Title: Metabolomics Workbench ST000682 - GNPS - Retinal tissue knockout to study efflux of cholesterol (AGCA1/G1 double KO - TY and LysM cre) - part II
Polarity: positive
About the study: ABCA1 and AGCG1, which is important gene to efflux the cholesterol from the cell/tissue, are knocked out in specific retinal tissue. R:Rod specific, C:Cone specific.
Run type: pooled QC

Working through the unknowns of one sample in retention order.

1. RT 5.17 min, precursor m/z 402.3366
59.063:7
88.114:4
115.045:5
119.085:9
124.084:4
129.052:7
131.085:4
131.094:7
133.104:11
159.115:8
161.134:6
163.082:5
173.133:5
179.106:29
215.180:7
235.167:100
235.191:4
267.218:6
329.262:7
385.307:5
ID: Best ion formula, uncertain: C26H44NO2+.

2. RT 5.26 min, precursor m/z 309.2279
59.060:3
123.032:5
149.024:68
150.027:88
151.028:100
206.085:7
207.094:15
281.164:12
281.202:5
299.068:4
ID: Best ion formula, uncertain: C15H33O6+. The call may need more than this one scan. Much of the strong signal is not assigned to this ion.

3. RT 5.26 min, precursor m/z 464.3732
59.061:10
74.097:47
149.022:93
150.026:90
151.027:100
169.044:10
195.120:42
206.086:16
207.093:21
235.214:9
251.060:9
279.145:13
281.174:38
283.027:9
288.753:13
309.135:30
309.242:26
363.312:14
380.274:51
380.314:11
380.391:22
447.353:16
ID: Best ion formula, uncertain: C28H50NO4+.

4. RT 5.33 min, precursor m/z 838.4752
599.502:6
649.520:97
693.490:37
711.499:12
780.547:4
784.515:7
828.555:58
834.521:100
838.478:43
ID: Best ion formula, uncertain: C48H69KN3O7+. This ion alone may not settle the call.

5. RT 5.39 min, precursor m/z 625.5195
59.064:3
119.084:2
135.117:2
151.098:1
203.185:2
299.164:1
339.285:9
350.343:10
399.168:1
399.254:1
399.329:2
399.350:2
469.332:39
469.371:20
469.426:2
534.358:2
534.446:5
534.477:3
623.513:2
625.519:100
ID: Best ion formula, uncertain: C41H69O4+. Estimated probability 0.75.
Fragment ions: 135.117 C10H15+; 469.332 C30H45O4+; 469.426 C29H57O4+; 534.446 C37H58O2+•; 625.519 C41H69O4+ precursor

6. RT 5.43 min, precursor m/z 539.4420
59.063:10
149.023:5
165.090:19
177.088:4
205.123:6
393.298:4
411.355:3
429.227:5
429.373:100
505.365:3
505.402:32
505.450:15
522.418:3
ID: Tentative formulas, best first: C31H59N2O5+ 0.86. The first would be C31H55NO5 as [M+NH4]+. Under C31H59N2O5+: fragments: 505.402 C30H53N2O4+, 429.373 C29H49O2+, 393.298 C24H41O4+, 205.123 C13H17O2+, 165.090 C10H13O2+, 149.023 C8H5O3+. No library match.

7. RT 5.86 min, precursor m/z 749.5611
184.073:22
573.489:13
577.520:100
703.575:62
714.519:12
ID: Best ion formula, uncertain: C43H78N2O6P+.

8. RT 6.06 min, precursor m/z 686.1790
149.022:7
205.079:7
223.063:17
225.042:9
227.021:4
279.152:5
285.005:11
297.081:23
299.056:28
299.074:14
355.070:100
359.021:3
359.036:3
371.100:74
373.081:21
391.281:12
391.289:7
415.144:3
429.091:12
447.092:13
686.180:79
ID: Likely siloxane background ion. Estimated probability 0.95.

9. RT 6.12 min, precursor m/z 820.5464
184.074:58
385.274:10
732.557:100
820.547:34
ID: Best ion formula, uncertain: C46H79NO9P+.

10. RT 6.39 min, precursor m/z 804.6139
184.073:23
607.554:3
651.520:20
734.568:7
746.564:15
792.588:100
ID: Best ion formula, uncertain: C44H87NO9P+. Much of the strong signal is not assigned to this ion.

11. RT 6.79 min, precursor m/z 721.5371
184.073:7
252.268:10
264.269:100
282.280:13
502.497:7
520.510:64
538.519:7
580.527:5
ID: Tentative formulas, best first: C41H73N2O8+ 0.20. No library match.

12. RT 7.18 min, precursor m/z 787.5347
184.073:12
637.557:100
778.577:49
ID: Best ion formula, uncertain: C44H76NaO10+. Estimated probability 0.68.
Fragment ions: 184.073 C9H12O4+•

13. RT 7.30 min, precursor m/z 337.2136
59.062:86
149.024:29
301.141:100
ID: Likely metal adduct ion. Estimated probability 0.54.

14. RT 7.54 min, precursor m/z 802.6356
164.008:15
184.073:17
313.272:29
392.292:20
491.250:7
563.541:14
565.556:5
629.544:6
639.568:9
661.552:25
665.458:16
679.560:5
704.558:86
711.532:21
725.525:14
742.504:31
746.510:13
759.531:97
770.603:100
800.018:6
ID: A weak lead: PC 37:1, C45H88NO8P, [M+H]+. Estimated probability 0.51.
Fragment ions: 184.073 C5H15NO4P+; 313.272 C19H37O3+; 563.541 C37H71O3+; 565.556 C37H73O3+; 639.568 C43H75O3+; 661.552 C38H78O6P+; 679.560 C38H80O7P+; 704.558 C39H79NO7P+; 770.603 C44H85NO7P+

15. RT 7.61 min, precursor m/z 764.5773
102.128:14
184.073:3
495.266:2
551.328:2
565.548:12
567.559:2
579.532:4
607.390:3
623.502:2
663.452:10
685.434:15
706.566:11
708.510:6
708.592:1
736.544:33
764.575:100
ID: Precursor loses C2H4 to 736.544, C4H8 to 708.510. Low-mass fragments fit 102.128 C6H16N+. Formula: undetermined. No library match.

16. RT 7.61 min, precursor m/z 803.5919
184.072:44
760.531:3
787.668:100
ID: Best ion formula, uncertain: C43H84N2O9P+. Much of the strong signal is not assigned to this ion.

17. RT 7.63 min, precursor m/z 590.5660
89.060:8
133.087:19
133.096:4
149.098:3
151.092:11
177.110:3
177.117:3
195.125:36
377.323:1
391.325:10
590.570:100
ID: Low-mass fragments fit 133.096 C5H13N2O2+, 133.087 C6H13O3+, 89.060 C4H9O2+. Possible markers: 133.087 (polyethylene glycol unit), 89.060 (polyethylene glycol unit). Formula: undetermined. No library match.

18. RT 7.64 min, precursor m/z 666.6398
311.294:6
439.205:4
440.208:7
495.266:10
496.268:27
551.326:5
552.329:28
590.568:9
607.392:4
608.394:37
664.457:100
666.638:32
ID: Best ion formula, uncertain: C42H84NO4+. Much of the strong signal is not assigned to this ion.

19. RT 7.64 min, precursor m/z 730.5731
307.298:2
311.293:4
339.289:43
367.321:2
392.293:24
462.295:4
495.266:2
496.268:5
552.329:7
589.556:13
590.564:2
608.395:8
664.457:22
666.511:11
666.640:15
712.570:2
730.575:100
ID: Ion C41H81NO7P+, likely [M+H]+ of C41H80NO7P; structure open. Class: Glycerophospholipids. Estimated probability 0.97.
Fragment ions: 307.298 C21H39O+; 311.293 C20H39O2+; 339.289 C21H39O3+; 462.295 C23H45NO6P+; 589.556 C39H73O3+; 590.564 C35H77NO3P+; 730.575 C41H81NO7P+ precursor

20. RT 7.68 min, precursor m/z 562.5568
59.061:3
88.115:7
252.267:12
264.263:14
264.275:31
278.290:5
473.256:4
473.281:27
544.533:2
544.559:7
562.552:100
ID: Best ion formula, uncertain: C37H72NO2+.

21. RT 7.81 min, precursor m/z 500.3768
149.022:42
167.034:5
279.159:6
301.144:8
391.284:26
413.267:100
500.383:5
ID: Tentative formulas, best first: C31H50NO4+ 0.21. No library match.

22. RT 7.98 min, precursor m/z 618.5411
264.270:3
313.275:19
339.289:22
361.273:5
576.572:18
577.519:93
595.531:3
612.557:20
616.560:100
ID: Likely inorganic or metal-containing ion. Estimated probability 0.80.
